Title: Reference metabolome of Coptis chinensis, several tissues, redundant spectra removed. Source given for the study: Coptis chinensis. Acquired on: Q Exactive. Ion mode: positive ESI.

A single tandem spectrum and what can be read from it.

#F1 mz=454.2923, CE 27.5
282.279 <100> [C18H36NO+]
ID: C21H45NO7P+; most likely C21H44NO7P as [M+H]+. No structure assigned. Class: Glycerophospholipids. Confidence 0.72.
Chance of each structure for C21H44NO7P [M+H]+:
GPNAE 16:0, CCCCCCCCCCCCCCCC(=O)NCCOP(=O)(O)OCC(O)CO (0.42)
other (0.58)
